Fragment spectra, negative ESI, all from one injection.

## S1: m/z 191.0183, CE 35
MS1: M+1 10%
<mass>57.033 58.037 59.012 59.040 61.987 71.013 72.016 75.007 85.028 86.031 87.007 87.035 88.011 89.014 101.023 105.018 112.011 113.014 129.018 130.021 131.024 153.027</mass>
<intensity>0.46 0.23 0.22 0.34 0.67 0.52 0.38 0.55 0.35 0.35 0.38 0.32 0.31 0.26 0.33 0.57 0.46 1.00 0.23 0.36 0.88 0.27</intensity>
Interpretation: Ion formula probably C6H7O7-. This scan alone may not settle the call. Some main peaks are unassigned, so the spectrum may be mixed. Elutes at 357 s.

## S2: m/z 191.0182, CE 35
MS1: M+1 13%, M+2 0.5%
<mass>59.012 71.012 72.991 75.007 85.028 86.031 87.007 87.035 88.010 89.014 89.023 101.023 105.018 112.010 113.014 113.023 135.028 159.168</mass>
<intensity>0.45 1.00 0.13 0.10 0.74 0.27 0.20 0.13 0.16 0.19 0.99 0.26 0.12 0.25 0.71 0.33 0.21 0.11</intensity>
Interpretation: Ion formula probably C6H7O7-. This scan alone may not settle the call. Some main peaks are unassigned, so the spectrum may be mixed. Elutes at 386 s.

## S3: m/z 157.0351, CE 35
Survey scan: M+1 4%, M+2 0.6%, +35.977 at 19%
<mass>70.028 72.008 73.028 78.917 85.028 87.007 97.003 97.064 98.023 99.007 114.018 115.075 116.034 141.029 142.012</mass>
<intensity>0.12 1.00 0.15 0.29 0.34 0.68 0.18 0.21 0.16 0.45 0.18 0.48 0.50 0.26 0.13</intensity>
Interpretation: [M-H]- of C4H6N4O3, probably Allantoin, NC(=O)NC1N=C(O)N=C1O. This scan alone may not settle the call. Elutes at 398 s.
Ranked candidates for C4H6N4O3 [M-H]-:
  Allantoin, NC(=O)NC1N=C(O)N=C1O 0.88
  other 0.12

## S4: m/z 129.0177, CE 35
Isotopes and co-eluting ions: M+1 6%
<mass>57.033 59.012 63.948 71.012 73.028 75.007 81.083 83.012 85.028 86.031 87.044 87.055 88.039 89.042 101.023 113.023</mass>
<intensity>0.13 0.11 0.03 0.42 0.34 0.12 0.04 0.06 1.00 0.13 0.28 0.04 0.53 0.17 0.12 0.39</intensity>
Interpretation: Ion formula probably C5H5O4-. Some main peaks are unassigned, so the spectrum may be mixed. Elutes at 420 s.

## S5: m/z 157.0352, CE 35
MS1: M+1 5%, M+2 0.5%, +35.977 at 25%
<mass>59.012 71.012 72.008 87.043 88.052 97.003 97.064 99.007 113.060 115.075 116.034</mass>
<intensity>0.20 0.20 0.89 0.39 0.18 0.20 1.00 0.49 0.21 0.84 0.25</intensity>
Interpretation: Ion formula C4H5N4O3-; adduct and structure open. This scan alone may not settle the call. Some main peaks are unassigned, so the spectrum may be mixed. Elutes at 423 s.

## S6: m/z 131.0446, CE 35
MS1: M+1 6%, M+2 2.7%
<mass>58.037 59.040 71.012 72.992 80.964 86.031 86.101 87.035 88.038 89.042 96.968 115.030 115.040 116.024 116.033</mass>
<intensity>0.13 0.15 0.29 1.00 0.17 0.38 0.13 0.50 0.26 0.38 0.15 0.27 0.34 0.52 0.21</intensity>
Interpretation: Precursor loses HNCO to 88.038. Elutes at 450 s.

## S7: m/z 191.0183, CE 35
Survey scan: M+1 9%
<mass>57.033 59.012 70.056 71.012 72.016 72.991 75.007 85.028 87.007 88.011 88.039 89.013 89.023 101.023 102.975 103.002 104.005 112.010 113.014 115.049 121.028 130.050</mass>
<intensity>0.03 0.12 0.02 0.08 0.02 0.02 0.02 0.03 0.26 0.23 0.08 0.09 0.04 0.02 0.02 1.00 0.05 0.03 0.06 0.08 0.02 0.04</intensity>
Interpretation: Ion formula probably C6H7O7-. Some main peaks are unassigned, so the spectrum may be mixed. Elutes at 493 s.

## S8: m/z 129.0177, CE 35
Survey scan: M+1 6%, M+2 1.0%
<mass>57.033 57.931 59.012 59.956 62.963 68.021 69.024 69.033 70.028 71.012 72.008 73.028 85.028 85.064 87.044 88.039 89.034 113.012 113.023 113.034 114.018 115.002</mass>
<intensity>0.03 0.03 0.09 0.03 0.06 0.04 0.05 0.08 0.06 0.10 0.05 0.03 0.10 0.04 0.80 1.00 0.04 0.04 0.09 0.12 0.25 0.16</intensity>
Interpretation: Ion formula probably C5H5O4-. Some main peaks are unassigned, so the spectrum may be mixed. Elutes at 493 s.

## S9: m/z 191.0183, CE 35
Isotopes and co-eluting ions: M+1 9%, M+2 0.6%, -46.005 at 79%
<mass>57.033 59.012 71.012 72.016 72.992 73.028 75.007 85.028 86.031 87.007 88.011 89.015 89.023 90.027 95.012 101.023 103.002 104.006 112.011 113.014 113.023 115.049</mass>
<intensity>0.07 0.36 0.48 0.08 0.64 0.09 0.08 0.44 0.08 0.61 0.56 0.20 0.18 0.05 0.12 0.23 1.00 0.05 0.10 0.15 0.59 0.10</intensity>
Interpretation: Ion formula probably C6H7O7-. Some main peaks are unassigned, so the spectrum may be mixed. Elutes at 518 s.

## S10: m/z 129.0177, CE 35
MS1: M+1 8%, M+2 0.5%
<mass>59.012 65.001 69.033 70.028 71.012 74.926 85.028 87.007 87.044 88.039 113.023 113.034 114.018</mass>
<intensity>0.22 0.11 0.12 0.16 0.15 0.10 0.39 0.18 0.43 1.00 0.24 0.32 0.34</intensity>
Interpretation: Precursor loses C2H2O to 87.007, CO2 to 85.028, CH2O2 + H2O to 65.001. Elutes at 520 s.

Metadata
Species: Mus musculus
Mass spectrometer: Thermo Q Exactive Orbitrap
Treatment: 13C-glucose infusion of dam for 3 hours
Material: maternal serum
Genotype: wild type dam
Time: embryonic day 15
Health: normal pregnancy (euglycemic)
Project: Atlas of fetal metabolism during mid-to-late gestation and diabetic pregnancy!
